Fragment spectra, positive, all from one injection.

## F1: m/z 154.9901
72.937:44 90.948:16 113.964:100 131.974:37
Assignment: Reads as inorganic or metal-containing ion. Retention time: 0.1 min.

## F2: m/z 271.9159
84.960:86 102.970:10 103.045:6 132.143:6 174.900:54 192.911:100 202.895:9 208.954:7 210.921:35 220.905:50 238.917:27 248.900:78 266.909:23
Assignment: Reads as inorganic or metal-containing ion. Retention time: 0.1 min.

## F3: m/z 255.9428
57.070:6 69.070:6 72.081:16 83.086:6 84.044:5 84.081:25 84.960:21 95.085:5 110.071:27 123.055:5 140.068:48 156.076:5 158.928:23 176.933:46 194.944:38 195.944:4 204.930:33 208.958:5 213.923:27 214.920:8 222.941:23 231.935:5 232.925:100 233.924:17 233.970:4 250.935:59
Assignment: Reads as inorganic or metal-containing ion. Retention time: 0.2 min.

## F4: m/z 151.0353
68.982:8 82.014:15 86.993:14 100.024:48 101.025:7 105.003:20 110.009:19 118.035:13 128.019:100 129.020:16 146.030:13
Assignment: Likely magnesium adduct ion: MgC5H7N2O2+. Retention time: 0.2 min.

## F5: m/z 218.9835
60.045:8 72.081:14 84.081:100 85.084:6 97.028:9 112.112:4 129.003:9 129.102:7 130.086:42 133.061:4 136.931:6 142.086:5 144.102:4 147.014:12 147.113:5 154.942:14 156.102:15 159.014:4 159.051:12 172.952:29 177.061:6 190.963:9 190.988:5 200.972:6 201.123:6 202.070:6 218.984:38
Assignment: Tentative composition C7H4N2NaO3S+. This spectrum alone may not be enough to confirm it. Much of the strong signal is not assigned to this ion. Retention time: 0.2 min.

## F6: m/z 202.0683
70.065:59[C4H8N+] 71.061:15 72.081:9[C4H10N+] 73.029:5[C3H5O2+] 84.081:9[C5H10N+] 85.028:5[C4H5O2+] 88.087:51 115.087:13 116.071:77[C5H10NO2+] 133.097:11 143.031:100[C4H8NaO4+] 144.035:7 156.975:11 158.092:11 158.129:38 161.029:5 172.108:20 174.985:5 179.991:35 184.969:4 198.001:10 202.068:72[C6H13NNaO5+ precursor]
Assignment: Ion C6H13NNaO5+, likely [M+Na]+ of C6H13NO5; structure open. Retention time: 0.2 min.
Candidates for C6H13NO5 [M+Na]+, with the chance of each: 11% Glucosamine, NC1C(O)OC(CO)C(O)C1O; 7% 2-amino-3,4,5,6-tetrahydroxyhexanal, NC(C=O)C(O)C(O)C(O)CO; 82% none of these

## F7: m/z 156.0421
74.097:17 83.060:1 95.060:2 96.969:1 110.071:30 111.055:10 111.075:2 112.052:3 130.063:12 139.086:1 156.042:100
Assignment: No confident match or formula. Retention time: 0.2 min.

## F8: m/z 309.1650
81.034:16[C5H5O+] 82.065:11[C5H8N+] 84.081:94[C5H10N+] 96.044:8[C5H6NO+] 110.060:16[C6H8NO+] 111.044:7[C6H7O2+] 112.051:18 112.896:24 114.893:12 122.071:13 128.071:100[C6H10NO2+] 130.086:49[C6H12NO2+ (piece *CCCCC(N)C(=O)O)] 147.113:12[C6H15N2O2+ (piece *NCCCCC(N)C(=O)O)] 161.041:14 170.063:16 188.074:32 189.024:22 196.878:12 203.051:11 225.123:99[C11H17N2O3+] 226.014:34 226.127:14 234.962:13 249.045:16 273.144:57[C12H21N2O5+] 274.035:34 291.154:34[C12H23N2O6+] 309.165:56[C12H25N2O7+ precursor]
Assignment: [M+H]+ of C12H24N2O7, probably fructosyl-lysine, NC(CCCCNCC(=O)C(O)C(O)C(O)CO)C(=O)O. Likely class: Carboxylic acids and derivatives. Retention time: 0.3 min.
Candidates for C12H24N2O7 [M+H]+, with the chance of each: 75% fructosyl-lysine, NC(CCCCNCC(=O)C(O)C(O)C(O)CO)C(=O)O; 25% none of these

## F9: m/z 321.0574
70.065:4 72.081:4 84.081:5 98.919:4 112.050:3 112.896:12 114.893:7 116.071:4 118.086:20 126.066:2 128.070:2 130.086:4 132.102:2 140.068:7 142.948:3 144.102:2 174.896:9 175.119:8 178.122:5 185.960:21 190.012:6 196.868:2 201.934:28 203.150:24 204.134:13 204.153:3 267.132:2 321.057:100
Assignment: Small ions: 118.086 C5H12NO2+, 116.071 C5H10NO2+, 84.081 C5H10N+, 72.081 C4H10N+, 70.065 C4H8N+. Commonly read as 84.081 (lysine or pipecolate immonium), 70.065 (proline immonium), though other structures fit. Retention time: 0.3 min.

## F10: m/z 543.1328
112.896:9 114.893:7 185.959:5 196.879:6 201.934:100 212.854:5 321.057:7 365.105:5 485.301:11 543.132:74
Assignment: The ion is C21H28NaO15+. A better scan would help confirm this. Much of the strong signal is not assigned to this ion. Retention time: 0.3 min.

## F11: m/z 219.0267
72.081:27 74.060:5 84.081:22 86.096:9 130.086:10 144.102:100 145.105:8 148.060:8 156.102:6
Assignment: No annotation. Retention time: 0.3 min.

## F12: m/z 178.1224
58.066:22[C3H8N+ dimethyliminium] 60.045:4[C2H6NO+] 70.065:3[C4H8N+] 74.060:3[C3H8NO+] 86.060:2[C4H8NO+] 91.054:12[C7H7+] 106.050:3 114.091:2[C6H12NO+] 118.086:19 119.049:50[C8H7O+ (piece *CC(=O)c1ccccc1)] 120.052:4 128.071:2 149.107:3 160.097:6 161.052:3 178.122:100[C11H16NO+ precursor]
Assignment: [M]+ of C11H16NO, probably trimethyl(phenacyl)azanium, C[N+](C)(C)CC(=O)c1ccccc1. Retention time: 0.3 min.
Candidates for C11H16NO [M]+, with the chance of each: 71% trimethyl(phenacyl)azanium, C[N+](C)(C)CC(=O)c1ccccc1; 29% none of these

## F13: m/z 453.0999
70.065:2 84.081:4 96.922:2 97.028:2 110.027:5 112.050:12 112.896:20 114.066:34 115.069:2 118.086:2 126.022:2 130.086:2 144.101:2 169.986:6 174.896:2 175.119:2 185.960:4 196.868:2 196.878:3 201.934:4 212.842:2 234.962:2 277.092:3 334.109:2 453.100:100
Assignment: Small ions: 118.086 C5H12NO2+, 84.081 C5H10N+, 70.065 C4H8N+. Retention time: 0.3 min.

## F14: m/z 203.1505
60.045:6[C2H6NO+] 60.081:19[C3H10N+] 70.065:49[C4H8N+] 71.049:10[C4H7O+] 71.061:19[C3H7N2+] 84.044:6[C4H6NO+] 84.081:6[C5H10N+] 85.028:100[C4H5O2+] 88.087:31[C3H10N3+] 100.076:8[C5H10NO+] 115.087:7[C5H11N2O+] 116.071:56[C5H10NO2+] 126.055:11 133.097:6[C5H13N2O2+] 134.081:11 138.055:20 144.065:9 144.102:7[C7H14NO2+] 145.049:18 158.093:5[C6H12N3O2+] 158.129:45[C7H16N3O+] 172.108:9[C7H14N3O2+] 203.150:70[C8H19N4O2+ precursor]
Assignment: Ion C8H19N4O2+, likely [M+H]+ of C8H18N4O2; structure open. Likely class: Carboxylic acids and derivatives. Retention time: 0.3 min.
Candidates for C8H18N4O2 [M+H]+, with the chance of each: 22% Symmetric dimethylarginine, CN=C(NC)NCCCC(N)C(=O)O; 78% none of these

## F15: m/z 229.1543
58.066:2[C3H8N+] 60.081:3[C3H10N+] 70.065:25[C4H8N+] 71.069:1 84.081:1[C5H10N+] 97.028:1[C5H5O2+] 100.076:9[C5H10NO+] 112.050:18 113.054:1 114.055:1 114.066:3 114.091:1[C6H12NO+] 115.070:2 116.071:2[C5H10NO2+] 116.107:2[C6H14NO+] 124.076:2[C7H10NO+] 132.065:4[C5H10NO3+] 142.086:15[C7H12NO2+] 143.090:1 147.025:2 170.081:1[C8H12NO3+] 171.076:2[C7H11N2O3+] 182.093:1 188.103:2 195.076:2 196.060:4 229.154:100[C11H21N2O3+ precursor]
Assignment: Tentatively Tmap, CC(C(=O)N1CCCC1C(=O)[O-])[N+](C)(C)C (C11H21N2O3, [M]+). Retention time: 0.3 min.
Candidates for C11H20N2O3 [M]+, with the chance of each: 67% Tmap, CC(C(=O)N1CCCC1C(=O)[O-])[N+](C)(C)C; 33% none of these

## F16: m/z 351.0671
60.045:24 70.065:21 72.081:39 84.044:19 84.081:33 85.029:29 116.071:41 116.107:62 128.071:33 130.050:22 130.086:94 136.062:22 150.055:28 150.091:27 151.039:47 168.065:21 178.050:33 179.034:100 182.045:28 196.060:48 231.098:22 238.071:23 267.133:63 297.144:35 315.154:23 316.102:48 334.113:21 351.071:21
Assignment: Small ions: 130.050 C5H8NO3+, 116.071 C5H10NO2+, 85.029 C4H5O2+, 84.081 C5H10N+, 84.044 C4H6NO+, 72.081 C4H10N+, 70.065 C4H8N+, 60.045 C2H6NO+. Commonly read as 84.081 (lysine or pipecolate immonium), 84.044 (glutamate or glutamine fragment), 70.065 (proline immonium), though other structures fit. Retention time: 0.3 min.

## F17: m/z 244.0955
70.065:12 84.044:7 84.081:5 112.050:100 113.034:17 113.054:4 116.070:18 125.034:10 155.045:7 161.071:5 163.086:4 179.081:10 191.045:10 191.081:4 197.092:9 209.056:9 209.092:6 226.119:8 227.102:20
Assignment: Small ions: 116.070 C5H10NO2+, 84.044 C4H6NO+, 70.065 C4H8N+. Retention time: 0.3 min.

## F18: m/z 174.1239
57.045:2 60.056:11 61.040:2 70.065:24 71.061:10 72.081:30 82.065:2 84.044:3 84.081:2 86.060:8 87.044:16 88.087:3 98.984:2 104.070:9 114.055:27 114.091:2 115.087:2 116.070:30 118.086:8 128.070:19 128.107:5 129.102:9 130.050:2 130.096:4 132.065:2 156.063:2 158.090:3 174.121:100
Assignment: Precursor loses CH3NO to 129.102. Formula candidates: C7H16N3O2+ 0.78. If right, neutral C7H15N3O2, [M+H]+. If C7H16N3O2+: fragment formulas: 129.102 C6H13N2O+, 128.070 C6H10NO2+, 118.086 C5H12NO2+, 116.070 C5H10NO2+, 115.087 C5H11N2O+, 114.091 C6H12NO+, 114.055 C5H8NO2+, 104.070 C4H10NO2+, 88.087 C3H10N3+, 87.044 C4H7O2+, 86.060 C4H8NO+, 84.081 C5H10N+, 84.044 C4H6NO+, 82.065 C5H8N+, 72.081 C4H10N+, 71.061 C3H7N2+, 70.065 C4H8N+, 57.045 C2H5N2+. Retention time: 0.3 min.

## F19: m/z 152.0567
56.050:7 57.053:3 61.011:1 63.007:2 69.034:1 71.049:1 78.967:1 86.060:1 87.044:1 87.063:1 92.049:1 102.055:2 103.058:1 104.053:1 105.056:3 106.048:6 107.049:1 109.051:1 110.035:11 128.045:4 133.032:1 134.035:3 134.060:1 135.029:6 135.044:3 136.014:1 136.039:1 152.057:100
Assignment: The ion is C5H6N5O+. Retention time: 0.3 min.

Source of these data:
Sample origin: Mus musculus
MS platform: Q Exactive
Material: feces
Strain: C57BL/6N
Method: C18 UHPLC, Q Exactive, positive mode
Data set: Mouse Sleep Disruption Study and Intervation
Tags: Sleep Disruption
